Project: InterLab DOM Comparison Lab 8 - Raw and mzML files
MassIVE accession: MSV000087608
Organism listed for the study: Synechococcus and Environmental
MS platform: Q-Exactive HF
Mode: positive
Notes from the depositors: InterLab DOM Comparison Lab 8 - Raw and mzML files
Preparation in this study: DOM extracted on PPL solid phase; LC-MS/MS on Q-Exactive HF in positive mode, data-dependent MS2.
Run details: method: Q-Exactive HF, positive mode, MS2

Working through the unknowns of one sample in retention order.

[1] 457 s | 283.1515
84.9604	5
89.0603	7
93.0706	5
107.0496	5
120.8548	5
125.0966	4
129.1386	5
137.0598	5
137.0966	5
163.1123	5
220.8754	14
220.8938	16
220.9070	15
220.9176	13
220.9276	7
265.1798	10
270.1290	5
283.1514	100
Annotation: Ion formula C13H24NaO5+; adduct and structure open. Another ion of the same compound would help confirm this.

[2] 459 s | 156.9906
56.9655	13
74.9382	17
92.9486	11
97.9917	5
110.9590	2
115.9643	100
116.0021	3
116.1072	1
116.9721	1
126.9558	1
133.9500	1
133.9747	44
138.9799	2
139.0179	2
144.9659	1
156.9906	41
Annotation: Likely inorganic or metal-containing ion.

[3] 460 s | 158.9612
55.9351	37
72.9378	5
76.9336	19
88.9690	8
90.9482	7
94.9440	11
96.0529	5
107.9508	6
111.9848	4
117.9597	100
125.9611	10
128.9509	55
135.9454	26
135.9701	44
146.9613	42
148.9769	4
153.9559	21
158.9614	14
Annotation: Likely inorganic or metal-containing ion.

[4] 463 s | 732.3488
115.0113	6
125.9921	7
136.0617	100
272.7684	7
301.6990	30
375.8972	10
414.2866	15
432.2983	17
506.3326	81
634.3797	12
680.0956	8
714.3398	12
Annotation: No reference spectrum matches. No confident formula. Mass differences fit H2O to 714.3398. Fragments with one fitting formula: 136.0617 C5H6N5+. Possible markers: 136.0617 (protonated adenine).

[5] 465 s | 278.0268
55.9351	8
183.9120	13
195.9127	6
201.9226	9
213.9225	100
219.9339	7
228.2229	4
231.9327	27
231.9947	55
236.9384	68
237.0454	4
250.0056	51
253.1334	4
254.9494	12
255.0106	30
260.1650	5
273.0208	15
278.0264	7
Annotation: Likely inorganic or metal-containing ion.

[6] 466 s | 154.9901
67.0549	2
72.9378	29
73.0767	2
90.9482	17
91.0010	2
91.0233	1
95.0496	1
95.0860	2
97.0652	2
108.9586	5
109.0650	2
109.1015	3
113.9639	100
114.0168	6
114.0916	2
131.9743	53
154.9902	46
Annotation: Likely inorganic or metal-containing ion.

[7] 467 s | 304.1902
56.9530	3
64.8947	3
113.0598	4 <C6H9O2+>
155.0580	3
160.0758	17 <C10H10NO+>
182.1173	12 <C10H16NO2+>
200.0538	3
217.9207	9
217.9337	34
258.1853	7 <C17H24NO+>
269.9383	3
286.1798	77 <C18H24NO2+>
301.6921	7
304.1904	100 <C18H26NO3+ precursor>
Annotation: Tentative composition C18H26NO3+.

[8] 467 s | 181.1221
56.9655	1
81.0704	1 <C6H9+>
93.0703	2 <C7H9+>
95.0860	3 <C7H11+>
97.9917	1
107.0858	5 <C8H11+>
116.9721	6
119.0856	1 <C9H11+>
121.1013	6 <C9H13+>
123.0806	1 <C8H11O+>
125.0599	1 <C7H9O2+>
135.1168	12 <C10H15+>
139.0753	2 <C8H11O2+>
139.9878	4
145.1011	3 <C11H13+>
153.1272	1 <C10H17O+>
163.1116	11 <C11H15O+>
181.1222	100 <C11H17O2+ precursor>
Annotation: Tentatively Dihydroactinidiolide, CC1(C)CCCC2(C)OC(=O)C=C12 (C11H16O2, [M+H]+). Class: Benzofurans.
Possible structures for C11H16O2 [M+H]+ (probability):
  Dihydroactinidiolide, CC1(C)CCCC2(C)OC(=O)C=C12 0.64
  something else 0.36

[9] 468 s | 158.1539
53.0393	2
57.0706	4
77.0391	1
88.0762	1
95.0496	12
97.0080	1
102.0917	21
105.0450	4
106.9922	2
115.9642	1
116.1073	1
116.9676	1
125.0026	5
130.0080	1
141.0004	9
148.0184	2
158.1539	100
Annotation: Ion formula C9H20NO+; adduct and structure open. A better scan would help confirm this.

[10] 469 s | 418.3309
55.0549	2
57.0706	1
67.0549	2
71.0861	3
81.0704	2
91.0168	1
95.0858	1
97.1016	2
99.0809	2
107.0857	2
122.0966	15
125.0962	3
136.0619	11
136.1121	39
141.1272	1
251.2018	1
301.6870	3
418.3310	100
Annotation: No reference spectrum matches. Tentative formulas, best first: C26H44NO3+, score 0.79. The first would be C26H43NO3 as [M+H]+. Under C26H44NO3+: main product ions: 136.1121 C9H14N+, 125.0962 C8H13O+, 122.0966 C8H12N+, 99.0809 C6H11O+, 97.1016 C7H13+, 81.0704 C6H9+, 71.0861 C5H11+, 67.0549 C5H7+, 55.0549 C4H7+.

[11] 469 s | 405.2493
72.8952	3
84.0286	4
85.1019	6 <C6H13+>
113.0964	9 <C7H13O+>
123.9339	4
137.0458	100 <C5H5N4O+>
201.1394	4 <C13H17N2+>
220.8849	5
220.9043	11
220.9214	16
220.9333	12
245.8955	4
301.6916	8
387.2388	20 <C21H31N4O3+>
387.3440	4
405.2499	46 <C21H33N4O4+ precursor>
Annotation: Ion C21H33N4O4+, likely [M+H]+ of C21H32N4O4; structure open. A better scan would help confirm this.

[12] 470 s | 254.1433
84.0449	2
85.0286	2
91.0329	2
100.1125	10 <C6H14N+>
109.1014	3
121.1012	5
137.0960	3
138.1277	11 <C9H16N+>
156.0805	3
157.0037	2
173.1167	3
198.0810	100 <C7H12N5S+>
198.0910	19
208.1693	4
222.1487	3
236.0378	3
254.1427	99 <C11H20N5S+ precursor>
Annotation: Likely Irgarol, CSc1nc(NC2CC2)nc(NC(C)(C)C)n1 (C11H19N5S, [M+H]+). Class: Triazines.
Possible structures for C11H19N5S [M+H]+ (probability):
  Irgarol, CSc1nc(NC2CC2)nc(NC(C)(C)C)n1 0.89
  something else 0.11

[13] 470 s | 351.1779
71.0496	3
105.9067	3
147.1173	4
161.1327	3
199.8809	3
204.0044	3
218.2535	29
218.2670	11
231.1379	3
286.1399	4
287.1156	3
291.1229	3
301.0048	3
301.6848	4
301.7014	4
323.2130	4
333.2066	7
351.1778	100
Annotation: Tentative composition C17H28NaO6+. Another ion of the same compound would help confirm this.

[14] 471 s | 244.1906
56.9304	7
59.9428	8
72.0814	15 <C4H10N+>
76.0074	7
80.9705	7
83.0860	7 <C6H11+>
86.0607	12 <C4H8NO+>
105.0026	6
107.0495	8 <C7H7O+>
114.0915	8 <C6H12NO+>
146.1176	11 <C7H16NO2+>
149.1325	11 <C11H17+>
166.1594	11 <C11H20N+>
203.1043	30
212.1645	100 <C12H22NO2+>
213.0909	8
226.1802	14 <C13H24NO2+>
231.7450	7
Annotation: Ion C13H26NO3+, likely [M+H]+ of C13H25NO3; structure open.

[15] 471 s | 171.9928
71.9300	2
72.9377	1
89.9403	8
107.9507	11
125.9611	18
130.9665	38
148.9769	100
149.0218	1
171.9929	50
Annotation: Likely inorganic or metal-containing ion.
